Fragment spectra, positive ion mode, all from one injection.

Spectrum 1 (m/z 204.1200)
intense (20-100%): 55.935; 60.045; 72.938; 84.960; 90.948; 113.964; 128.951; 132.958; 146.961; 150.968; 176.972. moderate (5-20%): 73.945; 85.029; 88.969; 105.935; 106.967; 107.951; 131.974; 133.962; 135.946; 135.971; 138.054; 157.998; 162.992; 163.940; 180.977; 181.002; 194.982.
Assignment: Likely inorganic or metal-containing ion. Eluted at 28 s.

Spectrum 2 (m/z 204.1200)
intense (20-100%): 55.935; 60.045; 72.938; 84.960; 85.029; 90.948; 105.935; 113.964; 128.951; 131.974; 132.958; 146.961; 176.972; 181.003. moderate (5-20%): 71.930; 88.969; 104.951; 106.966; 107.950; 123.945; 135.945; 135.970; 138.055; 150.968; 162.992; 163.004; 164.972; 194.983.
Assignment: Likely inorganic or metal-containing ion. Eluted at 25 s.

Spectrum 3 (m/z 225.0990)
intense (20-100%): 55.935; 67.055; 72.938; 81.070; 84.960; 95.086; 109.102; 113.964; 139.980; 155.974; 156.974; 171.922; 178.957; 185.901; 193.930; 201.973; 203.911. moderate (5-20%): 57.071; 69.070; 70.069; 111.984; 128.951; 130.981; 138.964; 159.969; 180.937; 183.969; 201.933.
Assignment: Likely inorganic or metal-containing ion. This scan alone may not settle the call. Eluted at 23 s.

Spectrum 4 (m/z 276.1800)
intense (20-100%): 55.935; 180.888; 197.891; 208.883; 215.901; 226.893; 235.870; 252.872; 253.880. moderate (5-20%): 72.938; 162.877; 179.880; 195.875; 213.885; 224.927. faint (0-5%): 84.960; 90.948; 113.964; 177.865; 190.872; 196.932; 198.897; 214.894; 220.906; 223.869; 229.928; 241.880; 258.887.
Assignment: Likely inorganic or metal-containing ion. Eluted at 22 s.

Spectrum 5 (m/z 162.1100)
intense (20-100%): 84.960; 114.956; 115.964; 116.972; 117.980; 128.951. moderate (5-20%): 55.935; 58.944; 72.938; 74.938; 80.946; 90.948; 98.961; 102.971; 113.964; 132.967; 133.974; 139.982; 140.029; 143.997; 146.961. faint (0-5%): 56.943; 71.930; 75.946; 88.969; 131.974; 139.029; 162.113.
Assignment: Likely inorganic or metal-containing ion. Eluted at 27 s.

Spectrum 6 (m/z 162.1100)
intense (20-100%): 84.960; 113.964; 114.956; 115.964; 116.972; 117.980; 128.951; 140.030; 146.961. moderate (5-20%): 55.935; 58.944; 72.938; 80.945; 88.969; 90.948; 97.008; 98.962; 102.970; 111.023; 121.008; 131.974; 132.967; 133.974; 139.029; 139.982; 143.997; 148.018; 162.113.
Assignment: Likely inorganic or metal-containing ion. Eluted at 21 s.

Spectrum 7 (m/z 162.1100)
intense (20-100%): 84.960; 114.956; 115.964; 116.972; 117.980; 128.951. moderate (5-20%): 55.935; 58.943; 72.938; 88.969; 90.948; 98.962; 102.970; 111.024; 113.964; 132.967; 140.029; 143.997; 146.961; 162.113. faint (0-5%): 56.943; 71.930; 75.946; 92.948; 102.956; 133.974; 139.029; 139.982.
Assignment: Likely inorganic or metal-containing ion. Eluted at 24 s.

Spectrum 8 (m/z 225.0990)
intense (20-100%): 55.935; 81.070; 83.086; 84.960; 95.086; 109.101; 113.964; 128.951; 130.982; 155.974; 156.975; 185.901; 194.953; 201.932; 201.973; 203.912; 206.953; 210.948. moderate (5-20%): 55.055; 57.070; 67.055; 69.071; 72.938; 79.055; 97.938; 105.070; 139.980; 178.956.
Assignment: Likely inorganic or metal-containing ion. This scan alone may not settle the call. Eluted at 25 s.

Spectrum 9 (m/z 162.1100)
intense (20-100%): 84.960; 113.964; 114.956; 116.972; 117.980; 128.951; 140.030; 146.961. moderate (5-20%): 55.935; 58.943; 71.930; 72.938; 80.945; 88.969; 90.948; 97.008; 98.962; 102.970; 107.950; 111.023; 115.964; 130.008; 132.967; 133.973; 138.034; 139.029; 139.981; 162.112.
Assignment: Likely inorganic or metal-containing ion. Eluted at 23 s.

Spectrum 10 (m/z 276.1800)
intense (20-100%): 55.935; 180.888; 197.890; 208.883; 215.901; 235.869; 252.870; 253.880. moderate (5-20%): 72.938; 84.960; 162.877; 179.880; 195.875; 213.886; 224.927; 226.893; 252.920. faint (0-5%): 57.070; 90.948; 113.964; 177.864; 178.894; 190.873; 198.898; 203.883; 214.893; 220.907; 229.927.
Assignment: Likely inorganic or metal-containing ion. Eluted at 21 s.

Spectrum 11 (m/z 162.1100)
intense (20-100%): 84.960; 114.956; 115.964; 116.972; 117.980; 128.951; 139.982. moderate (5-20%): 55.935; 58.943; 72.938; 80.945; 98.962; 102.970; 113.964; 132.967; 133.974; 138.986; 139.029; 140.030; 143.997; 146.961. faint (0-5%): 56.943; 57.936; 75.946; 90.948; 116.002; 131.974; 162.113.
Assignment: Likely inorganic or metal-containing ion. Eluted at 28 s.

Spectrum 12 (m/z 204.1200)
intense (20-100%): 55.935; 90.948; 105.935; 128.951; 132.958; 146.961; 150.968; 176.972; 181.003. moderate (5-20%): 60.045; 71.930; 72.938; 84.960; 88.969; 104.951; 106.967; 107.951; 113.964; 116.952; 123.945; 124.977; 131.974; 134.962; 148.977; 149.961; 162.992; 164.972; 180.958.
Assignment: Likely inorganic or metal-containing ion. Eluted at 23 s.

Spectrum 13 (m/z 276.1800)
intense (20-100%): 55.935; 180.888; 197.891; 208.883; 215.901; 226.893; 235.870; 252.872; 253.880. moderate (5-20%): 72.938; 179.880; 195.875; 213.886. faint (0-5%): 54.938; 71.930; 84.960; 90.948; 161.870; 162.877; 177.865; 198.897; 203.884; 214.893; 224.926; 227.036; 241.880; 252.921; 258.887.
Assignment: Likely inorganic or metal-containing ion. Eluted at 27 s.

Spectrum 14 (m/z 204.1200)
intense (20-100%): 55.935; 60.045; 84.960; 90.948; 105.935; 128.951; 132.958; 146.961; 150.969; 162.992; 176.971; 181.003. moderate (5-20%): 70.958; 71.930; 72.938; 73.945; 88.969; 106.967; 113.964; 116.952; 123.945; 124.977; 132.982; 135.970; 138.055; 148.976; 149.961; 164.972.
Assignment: Likely inorganic or metal-containing ion. Eluted at 24 s.

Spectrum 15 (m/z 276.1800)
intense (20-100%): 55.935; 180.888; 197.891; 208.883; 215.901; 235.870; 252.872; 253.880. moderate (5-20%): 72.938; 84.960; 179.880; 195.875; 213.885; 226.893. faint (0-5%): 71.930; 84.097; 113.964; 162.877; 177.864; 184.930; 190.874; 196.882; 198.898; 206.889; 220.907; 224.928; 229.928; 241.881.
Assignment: Likely inorganic or metal-containing ion. Eluted at 28 s.

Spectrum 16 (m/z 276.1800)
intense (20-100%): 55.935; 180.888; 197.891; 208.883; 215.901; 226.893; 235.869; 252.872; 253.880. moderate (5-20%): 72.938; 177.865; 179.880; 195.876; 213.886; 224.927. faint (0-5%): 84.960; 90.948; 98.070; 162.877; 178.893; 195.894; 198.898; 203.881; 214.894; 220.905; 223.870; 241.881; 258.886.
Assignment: Likely inorganic or metal-containing ion. Eluted at 25 s.

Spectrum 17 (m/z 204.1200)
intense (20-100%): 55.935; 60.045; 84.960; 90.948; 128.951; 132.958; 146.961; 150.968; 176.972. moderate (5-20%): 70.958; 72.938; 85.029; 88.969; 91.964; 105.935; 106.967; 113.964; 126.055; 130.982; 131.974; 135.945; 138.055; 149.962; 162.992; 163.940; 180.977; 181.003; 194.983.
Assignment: Likely inorganic or metal-containing ion. Eluted at 27 s.

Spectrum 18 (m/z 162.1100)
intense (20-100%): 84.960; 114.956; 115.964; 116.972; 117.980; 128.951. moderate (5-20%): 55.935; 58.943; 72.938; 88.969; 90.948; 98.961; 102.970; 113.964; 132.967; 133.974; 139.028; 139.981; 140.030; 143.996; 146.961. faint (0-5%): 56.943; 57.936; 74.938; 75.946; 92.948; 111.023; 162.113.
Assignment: Likely inorganic or metal-containing ion. Eluted at 25 s.

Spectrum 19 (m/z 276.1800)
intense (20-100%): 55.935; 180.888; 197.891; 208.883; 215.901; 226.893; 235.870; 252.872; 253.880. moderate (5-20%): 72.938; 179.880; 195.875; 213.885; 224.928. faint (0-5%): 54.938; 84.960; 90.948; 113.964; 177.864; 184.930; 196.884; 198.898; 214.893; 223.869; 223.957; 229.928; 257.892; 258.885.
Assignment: Likely inorganic or metal-containing ion. Eluted at 24 s.

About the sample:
Acquired on: Q Exactive
Study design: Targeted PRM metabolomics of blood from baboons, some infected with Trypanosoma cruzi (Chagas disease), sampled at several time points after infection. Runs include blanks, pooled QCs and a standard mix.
Run type: blank
Method: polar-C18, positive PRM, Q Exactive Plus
Title: Massive UTEP BB Pos PRM 04192019
